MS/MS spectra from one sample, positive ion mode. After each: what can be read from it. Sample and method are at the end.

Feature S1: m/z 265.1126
42.033 <98> [C2H4N+] 54.033 <36> [C3H4N+] 55.017 <37> [C3H3O+] 67.003 <20> 68.965 <27>
80.046 <16> 81.045 <88> [C4H5N2+] 82.998 <41> 109.014 <16> 109.028 <36> [C4H3N3O+•]
112.112 <20> [C7H14N+] 122.070 <100> [C6H8N3+] 137.023 <98> 194.082 <29>
Ion formula probably C12H17N4OS+. Class: Diazines. Estimated probability 0.88. Elutes at 59 s.

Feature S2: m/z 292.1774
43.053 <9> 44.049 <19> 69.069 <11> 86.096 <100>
Tentative formulas, best first: C13H26NO6+ (95% of fragment height); C14H30NOS2+ (95% of fragment height). Under C13H26NO6+: fragment formulas: 86.096 C5H12N+, 69.069 C5H9+, 44.049 C2H6N+, 43.053 C3H7+. Elutes at 79 s.

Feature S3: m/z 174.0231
45.033 <7> [C2H5O+] 56.978 <6> [C2HS+] 83.990 <18> [C3H2NS+] 110.005 <17> [C5H4NS+] 111.985 <52> [C4H2NOS+]
138.000 <100> [C6H4NOS+] 156.011 <42> [C6H6NO2S+]
Likely 2-(1-hydroxyethyl)-1,3-thiazole-4-carboxylic acid, CC(O)c1nc(C(=O)O)cs1 (C6H7NO3S, [M+H]+). Estimated probability 0.77. Elutes at 110 s.
Candidates for C6H7NO3S [M+H]+, with the chance of each: 2-(1-hydroxyethyl)-1,3-thiazole-4-carboxylic acid, CC(O)c1nc(C(=O)O)cs1 77%; none of these 23%

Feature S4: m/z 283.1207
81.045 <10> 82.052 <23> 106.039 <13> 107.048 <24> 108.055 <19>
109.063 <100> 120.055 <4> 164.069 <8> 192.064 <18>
Tentative formulas, best first: C15H15N4O2+ (100% of fragment height). Top candidate: [M+H]+ of C15H14N4O2. Under C15H15N4O2+: assigned ions: 120.055 C6H6N3+, 108.055 C5H6N3+, 106.039 C5H4N3+, 81.045 C4H5N2+. Elutes at 134 s.

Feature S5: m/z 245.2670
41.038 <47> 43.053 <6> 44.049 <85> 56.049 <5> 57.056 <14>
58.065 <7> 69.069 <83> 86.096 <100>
Small ions: 44.049 C2H6N+, 43.053 C3H7+, 41.038 C3H5+. Elutes at 142 s.

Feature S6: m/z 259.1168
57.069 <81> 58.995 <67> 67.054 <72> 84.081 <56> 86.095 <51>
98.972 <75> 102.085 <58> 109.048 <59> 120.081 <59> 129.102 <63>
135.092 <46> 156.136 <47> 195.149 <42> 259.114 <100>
Small ions: 120.081 C8H10N+, 86.095 C5H12N+, 84.081 C5H10N+, 67.054 C5H7+, 57.069 C4H9+. Elutes at 148 s.

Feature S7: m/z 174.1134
86.096 <100> [C5H12N+] 128.107 <32> [C7H14NO+] 132.101 <37> [C6H14NO2+]
Tentatively N-acetyl-l-leucine, CC(=O)NC(CC(C)C)C(=O)O or a related isomer (C8H15NO3, [M+H]+). Class: Carboxylic acids and derivatives. Estimated probability 0.63. Elutes at 172 s.
Candidates for C8H15NO3 [M+H]+, with the chance of each: N-acetyl-l-leucine, CC(=O)NC(CC(C)C)C(=O)O 63%; N-Acetyl-allo-isoleucine, CCC(C)C(NC(C)=O)C(=O)O 6%; N-acetyl-d-norleucine, CCCCC(NC(C)=O)C(=O)O 6%; none of these 25%

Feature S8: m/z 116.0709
70.065 <100> [C4H8N+] 116.070 <33> [precursor]
Likely formula C5H9NO2 ([M+H]+, ion C5H10NO2+). Estimated probability 0.89. Elutes at 191 s.
Candidates for C5H9NO2 [M+H]+, with the chance of each: Proline, O=C(O)C1CCCN1 34%; none of these 66%

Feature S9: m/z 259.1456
182.031 <5> 182.098 <8> 186.129 <5> 188.070 <9> [C11H10NO2+] 196.112 <21> [C14H14N+]
242.118 <100> [C15H16NO2+] 259.143 <12> [precursor]
Tentatively CCCC1NC(C(=O)O)Cc2c1[nH]c1ccccc21 (C15H18N2O2, [M+H]+). Estimated probability 0.51. Elutes at 198 s.
Candidates for C15H18N2O2 [M+H]+, with the chance of each: CCCC1NC(C(=O)O)Cc2c1[nH]c1ccccc21 51%; CCC1(C)NC(C(=O)O)Cc2c1[nH]c1ccccc21 6%; CC(C)C1NC(C(=O)O)Cc2c1[nH]c1ccccc21 3%; none of these 40%

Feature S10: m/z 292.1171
55.053 <10> [C4H7+] 113.058 <7> [C6H9O2+] 141.053 <14> [C5H10NaO3+] 160.094 <16> 163.954 <13>
171.063 <7> [C6H12NaO4+] 179.032 <100> [C7H8NaO4+] 188.069 <7> 189.075 <8> [C8H13O5+] 215.014 <13>
227.959 <8> 247.116 <17> [C12H18NNaO3+•] 274.139 <9> 292.116 <34> [precursor]
Ion formula probably C13H19NNaO5+. Estimated probability 0.55. Elutes at 203 s.

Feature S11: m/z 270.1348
83.012 <10> [C4H3O2+] 86.096 <7> [C5H12N+] 111.043 <100> [C6H7O2+] 139.038 <21> [C7H7O3+]
Ion formula probably C13H20NO5+. Estimated probability 0.90. Elutes at 204 s.

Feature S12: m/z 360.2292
60.081 <100> [C3H10N+] 69.069 <5> [C5H9+] 86.096 <30> [C5H12N+] 107.049 <6> [C7H7O+] 118.066 <7>
130.066 <23> [C9H8N+] 132.081 <11> [C9H10N+] 142.065 <6> [C10H8N+] 146.060 <33> [C9H8NO+] 159.091 <12> [C10H11N2+]
167.060 <13> [C11H7N2+] 185.071 <24> [C11H9N2O+] 188.071 <9> [C11H10NO2+] 196.111 <4> [C14H14N+]
Likely formula C20H30N3O3 ([M]+, ion C20H30N3O3+). Estimated probability 0.71. Elutes at 207 s.

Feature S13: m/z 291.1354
43.017 <52> [C2H3O+] 45.033 <26> [C2H5O+] 115.054 <14> [C9H7+] 117.069 <9> [C9H9+] 118.065 <87> [C8H8N+]
130.065 <66> [C9H8N+] 132.080 <61> [C9H10N+] 142.065 <42> [C10H8N+] 143.072 <25> [C10H9N+•] 144.081 <31> [C10H10N+]
146.060 <100> [C9H8NO+] 159.092 <45> 167.060 <12> 170.060 <35> [C11H8NO+]
Likely formula C15H18N2O4 ([M+H]+, ion C15H19N2O4+). Class: Carboxylic acids and derivatives. Estimated probability 1.00. Elutes at 212 s.
Candidates for C15H18N2O4 [M+H]+, with the chance of each: 3-hydroxybutyroyl tryptophan, CC(O)CC(=O)NC(Cc1c[nH]c2ccccc12)C(=O)O (in silico) 7%; CC(C)OC(=O)NC(Cc1c[nH]c2ccccc12)C(=O)O 4%; none of these 89%

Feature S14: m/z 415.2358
70.064 <58> [C4H8N+] 86.096 <26> [C5H12N+] 126.054 <6> 143.117 <5> [C7H15N2O+] 159.091 <9> [C10H11N2+]
170.061 <15> [C11H8NO+] 183.149 <35> [C10H19N2O+] 188.070 <5> [C11H10NO2+] 205.097 <4> [C11H13N2O2+] 211.144 <13> [C11H19N2O2+]
229.155 <19> [C11H21N2O3+] 267.112 <8> [C16H15N2O2+] 302.150 <100> [C16H20N3O3+] 415.233 <9> [precursor]
Tentatively CCC(C)C(N)C(=O)N1CCCC1C(=O)NC(Cc1c[nH]c2ccccc12)C(=O)O or a related isomer (C22H30N4O4, [M+H]+). Class: Carboxylic acids and derivatives. Estimated probability 0.51. Elutes at 213 s.
Candidates for C22H30N4O4 [M+H]+, with the chance of each: CC(C)CC(N)C(=O)N1CCCC1C(=O)NC(Cc1c[nH]c2ccccc12)C(=O)O 17%; CCC(C)C(N)C(=O)N1CCCC1C(=O)NC(Cc1c[nH]c2ccccc12)C(=O)O 6%; none of these 77%

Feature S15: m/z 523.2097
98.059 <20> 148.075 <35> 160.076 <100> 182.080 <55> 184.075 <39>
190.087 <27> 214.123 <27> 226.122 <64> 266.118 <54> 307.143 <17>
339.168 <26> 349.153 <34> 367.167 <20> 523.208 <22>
Not annotated. Elutes at 215 s.

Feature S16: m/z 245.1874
42.034 <4> [C2H4N+] 69.069 <10> [C5H9+] 86.096 <100> [C5H12N+] 113.033 <6> [C4H5N2O2+] 132.101 <6> [C6H14NO2+]
199.089 <4> 227.882 <6> 245.186 <17> [precursor]
Tentatively H-Leu-Ile-OH, CCC(C)C(NC(=O)C(N)CC(C)C)C(=O)O or a related isomer (C12H24N2O3, [M+H]+). Estimated probability 0.51. Elutes at 224 s.
Candidates for C12H24N2O3 [M+H]+, with the chance of each: Isoleucylisoleucine, CCC(C)C(N)C(=O)NC(C(=O)O)C(C)CC 6%; Leucylleucine, CC(C)CC(N)C(=O)NC(CC(C)C)C(=O)O 5%; H-Leu-Ile-OH, CCC(C)C(NC(=O)C(N)CC(C)C)C(=O)O 5%; H-Ile-Leu-OH, CCC(C)C(N)C(=O)NC(CC(C)C)C(=O)O 4%; none of these 80%

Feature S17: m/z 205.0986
117.070 <15> [C9H9+] 118.065 <34> [C8H8N+] 132.080 <33> [C9H10N+] 142.065 <13> [C10H8N+] 144.082 <22>
146.060 <100> [C9H8NO+] 159.093 <9>
The ion is C11H13N2O2+. This scan alone may not settle the call. Estimated probability 0.96. Elutes at 227 s.

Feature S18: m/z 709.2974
138.052 <14> [C5H9NNaO2+] 269.089 <51> 366.143 <100>
Likely formula C18H21N3O4 ([2M+Na]+, ion C36H42N6NaO8+). This ion alone may not settle the call. Estimated probability 0.87. Elutes at 230 s.

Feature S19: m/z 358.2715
69.069 <5> [C5H9+] 86.096 <44> [C5H12N+] 132.101 <29> [C6H14NO2+] 199.181 <95> [C11H23N2O+] 227.175 <100> [C12H23N2O2+]
245.185 <13> [C12H25N2O3+] 268.169 <4> 358.268 <18> [precursor]
Likely formula C18H35N3O4 ([M+H]+, ion C18H36N3O4+). Estimated probability 0.93. Elutes at 232 s.
Candidates for C18H35N3O4 [M+H]+, with the chance of each: Leu-leu-leu, CC(C)CC(N)C(=O)NC(CC(C)C)C(=O)NC(CC(C)C)C(=O)O 15%; Ile-Ile-Ile, CCC(C)C(N)C(=O)NC(C(=O)NC(C(=O)O)C(C)CC)C(C)CC 4%; none of these 81%

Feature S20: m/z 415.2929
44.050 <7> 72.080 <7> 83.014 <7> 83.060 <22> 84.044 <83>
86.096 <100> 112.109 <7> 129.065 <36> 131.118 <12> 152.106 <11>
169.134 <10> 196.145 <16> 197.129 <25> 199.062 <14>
Small ions: 169.134 C9H17N2O+, 131.118 C6H15N2O+, 86.096 C5H12N+, 84.044 C4H6NO+, 83.060 C4H7N2+, 83.014 C4H3O2+, 72.080 C4H10N+, 44.050 C2H6N+. Elutes at 246 s.

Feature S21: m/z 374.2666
86.096 <6> [C5H12N+] 132.102 <10> [C6H14NO2+] 173.128 <27> [C8H17N2O2+] 174.148 <100> [C9H20NO2+] 201.123 <30> [C9H17N2O3+]
261.181 <5> [C12H25N2O4+] 374.264 <10> [precursor]
Likely formula C18H35N3O5 ([M+H]+, ion C18H36N3O5+). This scan alone may not settle the call. Estimated probability 0.85. Elutes at 249 s.

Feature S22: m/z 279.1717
86.096 <11> [C5H12N+] 103.055 <12> [C8H7+] 120.080 <100> [C8H10N+] 126.092 <9> [C7H12NO+] 208.028 <5>
237.939 <6> 261.148 <8> 279.170 <24> [precursor]
Tentatively 2-[[(2S)-2-amino-3-phenylpropanoyl]amino]hexanoic acid, CCCCC(NC(=O)C(N)Cc1ccccc1)C(=O)O or a related isomer (C15H22N2O3, [M+H]+). Estimated probability 0.52. Elutes at 250 s.

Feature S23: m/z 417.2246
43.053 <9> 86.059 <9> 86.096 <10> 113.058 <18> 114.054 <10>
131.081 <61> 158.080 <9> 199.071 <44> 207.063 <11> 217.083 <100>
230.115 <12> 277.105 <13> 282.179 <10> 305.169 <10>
Small ions: 114.054 C5H8NO2+, 86.096 C5H12N+, 86.059 C4H8NO+. Elutes at 265 s.

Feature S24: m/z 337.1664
83.049 <44> [C5H7O+] 139.039 <99> [C7H7O3+] 171.080 <24> [C12H11O+] 177.052 <22> 179.070 <28> [C10H11O3+]
191.071 <29> [C11H11O3+] 196.111 <24> 199.075 <35> 203.108 <22> 231.101 <100> [C14H15O3+]
233.117 <36> [C14H17O3+] 259.134 <26> [C16H19O3+] 261.111 <30> [C15H17O4+] 337.164 <90> [precursor]
Ion formula probably C18H25O6+. Estimated probability 0.57. Elutes at 269 s.

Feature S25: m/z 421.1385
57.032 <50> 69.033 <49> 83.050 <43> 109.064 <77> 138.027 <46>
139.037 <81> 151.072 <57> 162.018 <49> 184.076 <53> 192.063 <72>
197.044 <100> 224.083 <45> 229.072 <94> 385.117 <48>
Small ions: 83.050 C5H7O+, 57.032 C3H5O+. Elutes at 274 s.

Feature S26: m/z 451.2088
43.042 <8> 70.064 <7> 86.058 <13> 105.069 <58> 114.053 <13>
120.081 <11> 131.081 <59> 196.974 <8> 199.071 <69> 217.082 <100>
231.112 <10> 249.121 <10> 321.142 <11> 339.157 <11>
Small ions: 120.081 C8H10N+, 105.069 C8H9+, 70.064 C4H8N+. Elutes at 274 s.

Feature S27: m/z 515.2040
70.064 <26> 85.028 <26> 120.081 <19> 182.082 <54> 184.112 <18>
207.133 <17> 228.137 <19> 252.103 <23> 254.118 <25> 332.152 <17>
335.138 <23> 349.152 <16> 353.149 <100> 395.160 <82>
Losses from the precursor: C6H10O5 to 353.149, C6H12O6 to 335.138. Small ions: 120.081 C8H10N+, 85.028 C4H5O2+. Elutes at 276 s.

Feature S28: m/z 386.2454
72.080 <27> [C4H10N+] 86.096 <100> [C5H12N+] 130.065 <21> [C9H8N+] 132.102 <19> [C6H14NO2+] 159.093 <8>
171.091 <11> [C11H11N2+] 174.150 <43> 184.113 <10> 185.165 <56> [C10H21N2O+] 199.182 <15>
213.159 <9> [C11H21N2O2+] 301.155 <46> [C17H21N2O3+] 313.157 <8> 369.217 <9> [C22H29N2O3+]
Ion formula probably C22H32N3O3+. Estimated probability 0.55. Elutes at 276 s.
Candidates for C22H31N3O3 [M+H]+, with the chance of each: COc1cc(NC(=O)C(NC(=O)C(N)CC(C)C)C(C)C)cc2ccccc12 39%; none of these 61%

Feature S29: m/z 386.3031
72.080 <7> [C4H10N+] 86.096 <11> [C5H12N+] 174.149 <100> [C9H20NO2+] 185.165 <44> [C10H21N2O+] 213.160 <81> [C11H21N2O2+]
273.215 <6> [C14H29N2O3+] 368.167 <5> 369.217 <9> 386.300 <17> [precursor]
Likely formula C20H39N3O4 ([M+H]+, ion C20H40N3O4+). Estimated probability 0.85. Elutes at 282 s.

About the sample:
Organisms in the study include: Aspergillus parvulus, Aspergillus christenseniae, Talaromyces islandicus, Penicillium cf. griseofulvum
Instrument: 6545 Q-TOF LC/MS
Study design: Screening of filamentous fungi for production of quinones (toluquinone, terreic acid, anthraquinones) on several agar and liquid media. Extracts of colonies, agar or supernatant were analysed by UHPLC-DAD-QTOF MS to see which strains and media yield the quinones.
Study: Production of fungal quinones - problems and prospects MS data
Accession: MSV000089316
